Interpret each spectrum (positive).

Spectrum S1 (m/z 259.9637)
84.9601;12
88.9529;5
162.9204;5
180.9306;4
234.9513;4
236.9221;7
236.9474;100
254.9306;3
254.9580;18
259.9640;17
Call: Likely inorganic or metal-containing ion. Retention 1.3 min.

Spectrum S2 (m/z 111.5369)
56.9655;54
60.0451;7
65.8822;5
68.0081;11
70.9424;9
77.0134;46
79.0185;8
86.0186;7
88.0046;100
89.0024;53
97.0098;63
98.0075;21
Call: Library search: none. Formula: undetermined. Retention 1.4 min.

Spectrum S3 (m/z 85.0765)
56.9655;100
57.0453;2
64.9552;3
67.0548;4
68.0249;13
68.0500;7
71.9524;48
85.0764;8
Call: Ion formula probably C4H9N2+. The call may need more than this one scan. Retention 1.9 min.

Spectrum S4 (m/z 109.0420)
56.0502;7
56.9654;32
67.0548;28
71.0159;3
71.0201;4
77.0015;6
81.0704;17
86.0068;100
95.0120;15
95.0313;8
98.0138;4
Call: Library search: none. Formula: undetermined. Retention 3.6 min.

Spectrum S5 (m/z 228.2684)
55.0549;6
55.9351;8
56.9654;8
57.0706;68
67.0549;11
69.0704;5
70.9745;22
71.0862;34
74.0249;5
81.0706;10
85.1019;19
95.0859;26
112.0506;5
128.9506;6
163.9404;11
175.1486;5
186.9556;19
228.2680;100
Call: Ion formula C15H34N+; adduct and structure open. This scan alone may not settle the call. Retention 6.0 min.
Peak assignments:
  55.0549: C4H7+ (C11H27N lost)
  57.0706: C4H9+ (C11H25N lost)
  69.0704: C5H9+ (C10H25N lost)
  71.0862: C5H11+ (C10H23N lost)
  85.1019: C6H13+ (C9H21N lost)
  228.2680: C15H34N+ precursor

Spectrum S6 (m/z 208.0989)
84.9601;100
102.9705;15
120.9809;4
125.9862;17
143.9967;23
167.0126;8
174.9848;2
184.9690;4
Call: Likely calcium adduct ion: CaC5H18N3O3+. Retention 6.3 min.

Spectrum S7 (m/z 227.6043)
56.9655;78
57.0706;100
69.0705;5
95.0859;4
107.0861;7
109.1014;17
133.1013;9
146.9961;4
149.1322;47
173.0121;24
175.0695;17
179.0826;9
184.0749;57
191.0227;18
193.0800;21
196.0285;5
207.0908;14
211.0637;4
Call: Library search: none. Formula: undetermined. Retention 6.6 min.

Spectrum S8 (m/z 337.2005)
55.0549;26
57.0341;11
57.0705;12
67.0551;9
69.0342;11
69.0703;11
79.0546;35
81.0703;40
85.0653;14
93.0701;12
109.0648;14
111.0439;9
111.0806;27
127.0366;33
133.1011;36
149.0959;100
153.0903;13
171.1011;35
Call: Likely formula C19H28O5 ([M+H]+, ion C19H29O5+). This scan alone may not settle the call. Retention 7.5 min.
Peak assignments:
  55.0549: C4H7+
  57.0341: C3H5O+
  57.0705: C4H9+
  67.0551: C5H7+
  69.0342: C4H5O+
  69.0703: C5H9+
  79.0546: C6H7+
  81.0703: C6H9+
  85.0653: C5H9O+
  93.0701: C7H9+
  109.0648: C7H9O+
  111.0439: C6H7O2+
  111.0806: C7H11O+
  133.1011: C10H13+
  149.0959: C10H13O+ (C9H16O4 lost)
  153.0903: C9H13O2+ (C10H16O3 lost)
  171.1011: C9H15O3+ (C10H14O2 lost)

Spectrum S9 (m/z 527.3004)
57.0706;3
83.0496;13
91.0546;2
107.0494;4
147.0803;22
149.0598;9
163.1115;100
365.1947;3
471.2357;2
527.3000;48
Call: Ion formula probably C31H43O7+. Another ion of the same compound would help confirm this. Retention 8.0 min.
Peak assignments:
  83.0496: C5H7O+
  147.0803: C10H11O+
  149.0598: C9H9O2+
  163.1115: C11H15O+
  527.3000: C31H43O7+ precursor

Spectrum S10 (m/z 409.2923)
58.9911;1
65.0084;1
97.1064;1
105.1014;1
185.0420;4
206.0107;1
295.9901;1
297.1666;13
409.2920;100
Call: Ion formula probably C22H42NaO5+. Retention 8.8 min.
Ranked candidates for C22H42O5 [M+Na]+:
  CCCCCCC(C)OC(=O)CCCC(O)C(=O)OC(C)CCCCCC (in silico), p=12%
  something else, p=88%
Peak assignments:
  185.0420: C6H10NaO5+
  297.1666: C14H26NaO5+ (C8H16 lost)
  409.2920: C22H42NaO5+ precursor

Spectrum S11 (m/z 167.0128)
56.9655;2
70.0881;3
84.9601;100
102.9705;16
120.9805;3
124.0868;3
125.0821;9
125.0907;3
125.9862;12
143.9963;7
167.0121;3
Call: Likely inorganic or metal-containing ion. Retention 8.8 min.

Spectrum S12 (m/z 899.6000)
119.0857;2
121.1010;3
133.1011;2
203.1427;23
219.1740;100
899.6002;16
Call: Ion formula probably C56H83O9+. Another ion of the same compound would help confirm this. Retention 9.5 min.
Peak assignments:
  203.1427: C14H19O+
  219.1740: C15H23O+
  899.6002: C56H83O9+ precursor

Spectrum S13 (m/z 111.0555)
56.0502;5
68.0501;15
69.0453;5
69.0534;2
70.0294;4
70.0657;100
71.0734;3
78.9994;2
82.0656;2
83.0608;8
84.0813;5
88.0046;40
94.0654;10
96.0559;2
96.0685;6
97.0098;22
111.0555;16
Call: Ion formula probably C5H7N2O+. Another ion of the same compound would help confirm this. Retention 9.9 min.

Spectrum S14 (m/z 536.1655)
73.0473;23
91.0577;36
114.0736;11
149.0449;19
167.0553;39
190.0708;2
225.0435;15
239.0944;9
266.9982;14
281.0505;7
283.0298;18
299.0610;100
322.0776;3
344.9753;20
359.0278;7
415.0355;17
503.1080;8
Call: Likely siloxane background ion. Retention 10.3 min.

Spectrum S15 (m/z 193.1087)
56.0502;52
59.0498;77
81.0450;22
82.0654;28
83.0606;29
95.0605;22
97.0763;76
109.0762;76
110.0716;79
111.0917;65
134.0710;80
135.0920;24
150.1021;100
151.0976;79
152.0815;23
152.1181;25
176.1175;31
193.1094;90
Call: Ion formula probably C9H13N4O+. Another ion of the same compound would help confirm this. Retention 10.4 min.
Peak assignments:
  56.0502: C3H6N+ (C6H7N3O lost)
  59.0498: C3H7O+ (C6H6N4 lost)
  81.0450: C4H5N2+ (C5H8N2O lost)
  82.0654: C5H8N+ (C4H5N3O lost)
  83.0606: C4H7N2+ (C5H6N2O lost)
  95.0605: C5H7N2+ (C4H6N2O lost)
  97.0763: C5H9N2+ (C4H4N2O lost)
  109.0762: C6H9N2+ (C3H4N2O lost)
  110.0716: C5H8N3+ (C4H5NO lost)
  111.0917: C6H11N2+ (C3H2N2O lost)
  134.0710: C7H8N3+ (C2H5NO lost)
  135.0920: C8H11N2+ (CH2N2O lost)
  150.1021: C8H12N3+ (HNCO lost)
  151.0976: C7H11N4+ (C2H2O lost)
  152.0815: C7H10N3O+ (C2H3N lost)
  193.1094: C9H13N4O+ precursor

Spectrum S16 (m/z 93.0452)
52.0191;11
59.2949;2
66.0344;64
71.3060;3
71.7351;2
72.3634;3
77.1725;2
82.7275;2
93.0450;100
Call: Likely formula C5H4N2 ([M+H]+, ion C5H5N2+). Retention 11.1 min.
Peak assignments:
  52.0191: C3H2N+ (C2H3N lost)
  66.0344: C4H4N+ (HCN lost)
  93.0450: C5H5N2+ precursor

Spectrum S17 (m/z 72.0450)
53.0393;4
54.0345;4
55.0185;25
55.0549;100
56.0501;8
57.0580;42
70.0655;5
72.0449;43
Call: Ion formula C3H6NO+; adduct and structure open. May be an in-source fragment. Retention 11.4 min.

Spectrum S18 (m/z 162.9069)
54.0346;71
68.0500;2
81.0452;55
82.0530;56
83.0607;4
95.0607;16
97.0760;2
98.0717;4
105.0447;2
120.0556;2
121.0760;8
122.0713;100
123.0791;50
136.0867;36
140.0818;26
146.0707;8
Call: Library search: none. Formula: undetermined. Retention 12.0 min.

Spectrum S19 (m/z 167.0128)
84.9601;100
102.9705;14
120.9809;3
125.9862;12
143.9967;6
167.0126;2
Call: Likely calcium adduct ion: CaC5H7N2O2+. Retention 12.1 min.

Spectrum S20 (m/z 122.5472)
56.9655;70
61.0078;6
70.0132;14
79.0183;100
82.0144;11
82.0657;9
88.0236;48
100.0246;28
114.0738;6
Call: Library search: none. Formula: undetermined. Retention 12.1 min.

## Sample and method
Mass spectrometer: Q Exactive Plus
Setting: city: Norman
Method: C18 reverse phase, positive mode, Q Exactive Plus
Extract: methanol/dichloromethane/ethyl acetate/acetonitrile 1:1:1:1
State: OK
Material: backyard soil
Study: Universtiy of Oklahoma USA soils 2019
Repository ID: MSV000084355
